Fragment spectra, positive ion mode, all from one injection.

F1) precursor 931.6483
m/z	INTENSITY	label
171.0648	6	C8H11O4+
184.0746	4
283.2022	2
284.0017	3
396.3303	3
473.3577	2
477.3186	100
478.3218	26
479.3229	12
480.3318	3
480.5474	2
760.5938	2
782.5660	3
884.5239	2
-> Ion formula probably C52H92NaO12+. tR 583 s.

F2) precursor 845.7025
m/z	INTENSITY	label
124.9957	9
129.1252	8
184.0729	100
185.0759	17
249.1092	8
352.2898	11
397.3558	10
496.5677	8
577.5253	9
659.6074	9	C40H84O4P+
661.6089	27
662.6170	12
723.4936	8
783.5693	13
-> Ion formula probably C48H98N2O7P+. This scan alone may not settle the call. tR 549 s.

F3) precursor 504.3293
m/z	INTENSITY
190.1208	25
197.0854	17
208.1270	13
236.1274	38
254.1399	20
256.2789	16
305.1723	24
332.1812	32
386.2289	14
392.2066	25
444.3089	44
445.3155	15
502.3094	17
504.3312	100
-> Neutral losses: C2H4O2 to 444.3089. tR 526 s.

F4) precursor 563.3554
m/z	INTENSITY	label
133.0665	15
151.0746	24	C9H11O2+
179.0693	59	C10H11O3+
197.0799	100	C10H13O4+
198.0869	12
236.1280	20
391.2084	23	C20H32NaO6+
448.2719	16
451.2309	28	C22H36NaO8+
503.3298	21	C28H48NaO6+ loss of C2H4O2
505.3409	17
560.3967	41
561.3938	34
563.3552	97	precursor
-> Ion formula probably C30H52NaO8+. This scan alone may not settle the call. tR 574 s.

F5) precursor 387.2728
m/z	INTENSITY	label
98.0546	11
105.0691	6	C8H9+
120.0821	6
139.9458	6
169.0986	6
178.1192	41	C9H17NNaO+
179.1305	6
187.1466	7
205.1304	100	C10H18N2NaO+
206.1313	27
212.9344	6
213.0940	6
331.2107	6	C16H28N4NaO2+ loss of C4H8
338.1200	9
-> The ion is C20H36N4NaO2+. This scan alone may not settle the call. tR 243 s.

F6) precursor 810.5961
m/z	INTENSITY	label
86.0959	6	C5H12N+
146.9804	12
184.0729	100
185.0764	8
264.2662	12	C18H34N+
265.2727	5
468.2605	4
616.6023	6	C41H78NO2+
625.5178	9
629.5428	4
749.5020	4
750.5041	4
808.5817	11
810.5917	11	precursor
-> C46H85NO8P+; most likely C46H84NO8P as [M+H]+. No structure assigned. Class: Glycerophospholipids. tR 602 s.

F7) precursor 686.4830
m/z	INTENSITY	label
187.0748	9	C12H11O2+
205.0855	28	C12H13O3+
223.0945	10	C12H15O4+
233.0800	15	C13H13O4+
251.0910	100	C13H15O5+
252.0931	14
262.1479	8
269.1028	66	C13H17O6+
307.1501	9
308.1472	30	C16H22NO5+
325.1644	37	C17H25O6+
326.1686	10
576.3731	10	C29H54NO10+
628.4589	8
-> Ion formula probably C37H68NO10+. This ion alone may not settle the call. tR 611 s.

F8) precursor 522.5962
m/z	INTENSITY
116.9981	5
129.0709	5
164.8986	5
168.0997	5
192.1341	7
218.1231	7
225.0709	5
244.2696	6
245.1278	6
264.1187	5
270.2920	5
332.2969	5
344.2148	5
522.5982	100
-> Ion formula probably C36H76N+. tR 535 s.

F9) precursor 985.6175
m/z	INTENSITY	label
155.0094	9
274.9395	9
280.2984	9	C19H38N+
291.1850	9
307.6910	10
486.2691	9
498.9665	10
504.3026	100
505.3100	39
506.3067	12
526.2812	11
553.7571	11
658.3802	9
734.0813	9
-> Ion formula probably C46H96N2NaO14P2+. This scan alone may not settle the call. tR 441 s.

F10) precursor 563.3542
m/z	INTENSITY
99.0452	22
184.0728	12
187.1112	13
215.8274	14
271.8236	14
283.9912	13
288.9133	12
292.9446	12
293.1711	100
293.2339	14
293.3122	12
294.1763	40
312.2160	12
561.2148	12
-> Ion formula probably C30H52NaO8+. tR 458 s.

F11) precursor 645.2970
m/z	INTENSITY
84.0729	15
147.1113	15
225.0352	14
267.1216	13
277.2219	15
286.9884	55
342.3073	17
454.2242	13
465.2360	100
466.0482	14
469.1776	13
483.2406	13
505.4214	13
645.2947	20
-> Neutral losses: C6H10O5 to 483.2406, C6H12O6 to 465.2360. Fragments with one fitting formula: 147.1113 C6H15N2O2+. tR 428 s.

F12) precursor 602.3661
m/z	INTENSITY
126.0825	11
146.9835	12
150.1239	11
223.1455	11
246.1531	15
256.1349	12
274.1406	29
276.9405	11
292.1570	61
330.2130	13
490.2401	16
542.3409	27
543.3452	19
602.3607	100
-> Neutral losses: C2H4O2 to 542.3409. tR 535 s.

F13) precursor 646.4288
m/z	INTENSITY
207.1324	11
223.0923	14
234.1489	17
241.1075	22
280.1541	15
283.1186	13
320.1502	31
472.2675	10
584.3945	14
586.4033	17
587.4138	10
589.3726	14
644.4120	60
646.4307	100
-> Neutral losses: C2H4O2 to 586.4033. tR 574 s.

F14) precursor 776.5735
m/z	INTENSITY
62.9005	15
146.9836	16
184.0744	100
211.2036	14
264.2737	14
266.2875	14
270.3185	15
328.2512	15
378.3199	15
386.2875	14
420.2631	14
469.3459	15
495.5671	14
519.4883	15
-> Ion formula probably C42H83NO9P+. This scan alone may not settle the call. tR 481 s.

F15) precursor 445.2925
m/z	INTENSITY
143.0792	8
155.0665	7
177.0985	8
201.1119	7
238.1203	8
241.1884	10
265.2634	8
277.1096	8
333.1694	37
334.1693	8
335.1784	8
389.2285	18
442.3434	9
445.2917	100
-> Ion formula probably C25H42NaO5+. This ion alone may not settle the call. tR 537 s.

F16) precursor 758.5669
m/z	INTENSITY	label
105.1140	11
151.0089	11
157.1227	14	C9H17O2+
184.0730	100
185.0775	11
237.2405	11
274.1227	11	C19H16NO+
282.2354	10
398.1642	10
499.1131	16
512.1110	11
585.9746	11
599.0534	13
603.0740	11
-> C42H81NO8P+; most likely C42H80NO8P as [M+H]+. No structure assigned. Class: Glycerophospholipids. tR 388 s.

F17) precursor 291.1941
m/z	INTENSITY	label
86.1027	16
97.9935	18
108.0816	13
116.0667	14
124.0306	14
165.0798	14
202.1107	16
203.1060	28	C13H15O2+ loss of C5H12O
217.1493	14
218.1347	18
233.1513	42	C15H21O2+ loss of C3H6O
234.1603	33
249.1825	100	C16H25O2+ loss of C2H2O
250.1884	20
-> The ion is C18H27O3+. This scan alone may not settle the call. tR 398 s.

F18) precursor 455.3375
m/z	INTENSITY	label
71.0507	7
79.0535	11	C6H7+
124.9227	7
139.0372	6	C7H7O3+
153.0531	100	C8H9O3+
154.0563	14
226.1525	6
254.2863	7
282.3165	6
413.2598	6
436.4844	7
452.2958	6
452.5177	13
453.5303	6
-> Ion formula probably C26H47O6+. This ion alone may not settle the call. tR 577 s.

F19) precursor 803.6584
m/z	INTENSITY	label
146.9833	10	C4H4O4P+
184.0735	100
185.0771	13
186.0765	9
265.2741	7
486.1618	7
621.4858	8	C34H70O7P+
623.4936	13	C34H72O7P+
625.5172	13
662.6127	7
745.4824	16
746.4830	8
749.5045	7
749.5435	7
-> Ion formula probably C45H92N2O7P+. tR 555 s.

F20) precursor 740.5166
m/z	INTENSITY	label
164.0081	52
184.0725	83
556.5004	33
599.5005	38	C39H67O4+
600.5115	32	C35H71NO4P+
601.5120	77
603.3423	21
603.5316	100	C39H71O4+
681.4875	26	C39H70O7P+ loss of C2H5NO
682.4761	49	C38H69NO7P+ loss of C3H6O
683.4764	68
695.4588	23	C39H68O8P+ loss of C2H7N
697.4794	23	C39H70O8P+ loss of C2H5N
740.5184	38	precursor
-> Ion formula probably C41H75NO8P+. This scan alone may not settle the call. tR 571 s.

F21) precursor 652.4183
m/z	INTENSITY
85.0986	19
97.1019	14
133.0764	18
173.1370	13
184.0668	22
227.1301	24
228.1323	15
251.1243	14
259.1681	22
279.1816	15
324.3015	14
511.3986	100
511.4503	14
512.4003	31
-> Neutral losses: C2H8NO4P to 511.3986. Fragments with one fitting formula: 97.1019 C7H13+. tR 482 s.

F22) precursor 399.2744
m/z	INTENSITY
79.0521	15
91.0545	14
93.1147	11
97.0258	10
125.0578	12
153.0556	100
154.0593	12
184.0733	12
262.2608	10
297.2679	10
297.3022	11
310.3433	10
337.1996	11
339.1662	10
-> Fragments with one fitting formula: 91.0545 C7H7+. tR 515 s.

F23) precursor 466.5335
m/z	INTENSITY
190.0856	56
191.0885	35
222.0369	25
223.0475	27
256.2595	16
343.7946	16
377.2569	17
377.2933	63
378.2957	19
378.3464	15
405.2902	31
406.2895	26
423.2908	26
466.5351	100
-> Ion formula probably C32H68N+. This scan alone may not settle the call. Much of the strong signal is not assigned to this ion. tR 580 s.

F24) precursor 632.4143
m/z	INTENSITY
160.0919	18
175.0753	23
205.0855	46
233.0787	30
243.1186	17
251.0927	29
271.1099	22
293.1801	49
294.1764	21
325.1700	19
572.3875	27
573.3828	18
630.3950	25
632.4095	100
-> No confident match or formula. tR 566 s.

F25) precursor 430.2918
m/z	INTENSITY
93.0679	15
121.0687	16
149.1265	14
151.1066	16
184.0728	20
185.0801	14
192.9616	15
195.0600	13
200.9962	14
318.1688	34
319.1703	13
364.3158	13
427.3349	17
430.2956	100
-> Fragments with one fitting formula: 151.1066 C5H15N2O3+. tR 534 s.

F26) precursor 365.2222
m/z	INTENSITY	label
106.9133	8
223.0875	8	C14H11N2O+
224.0814	9
225.0798	10
235.0841	14	C15H11N2O+
236.0923	9
238.0730	17
239.0770	12
251.0809	100	C15H11N2O2+
251.1309	8
252.0872	39
253.0979	31	C15H13N2O2+
308.1521	9
350.2001	17
-> C23H29N2O2+; most likely C23H28N2O2 as [M+H]+. No structure assigned. tR 546 s.
Possible structures for C23H28N2O2 [M+H]+ (probability): CCCCCNc1ccc(NCCCC)c2c1C(=O)c1ccccc1C2=O (in silico), p=8%; 1-(butylamino)-4-(3-methylbutylamino)anthracene-9,10-dione, CCCCNc1ccc(NCCC(C)C)c2c1C(=O)c1ccccc1C2=O, p=7%; 1-(methylamino)-4-(octylamino)anthracene-9,10-dione, CCCCCCCCNc1ccc(NC)c2c1C(=O)c1ccccc1C2=O, p=4%; CCCCNc1ccc(N(C)CCCC)c2c1C(=O)c1ccccc1C2=O (in silico), p=3%; none of these, p=78%

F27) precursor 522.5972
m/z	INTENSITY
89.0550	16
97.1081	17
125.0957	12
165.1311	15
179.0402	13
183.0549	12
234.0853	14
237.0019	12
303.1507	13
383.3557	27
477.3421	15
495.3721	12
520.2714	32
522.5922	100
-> Ion formula probably C36H76N+. Much of the strong signal is not assigned to this ion. tR 499 s.

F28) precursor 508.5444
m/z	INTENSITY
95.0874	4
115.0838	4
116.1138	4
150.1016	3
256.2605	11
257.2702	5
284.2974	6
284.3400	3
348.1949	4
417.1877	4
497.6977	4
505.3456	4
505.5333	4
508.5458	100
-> Ion formula probably C34H70NO+. tR 563 s.

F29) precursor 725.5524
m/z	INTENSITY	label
120.9638	16
146.9784	16
149.0998	17
184.0732	100
450.3770	17
520.5122	17
522.5323	19
542.4926	40	C36H64NO2+
543.4858	17
543.5486	16
544.4965	24
667.4816	20	C37H68N2O6P+ loss of C4H10
668.5275	18
685.4370	18
-> Tentatively the lipid SM 36:4;O2 (C41H77N2O6P, [M+H]+). This scan alone may not settle the call. tR 528 s.

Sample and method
Species named by the depositors: Homo sapiens
Mass spectrometer: maXis
Preparation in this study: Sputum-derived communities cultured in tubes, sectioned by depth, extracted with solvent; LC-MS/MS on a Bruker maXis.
Material: sputum culture section
Treatment: untreated
Project: 3D WinCF Tubes
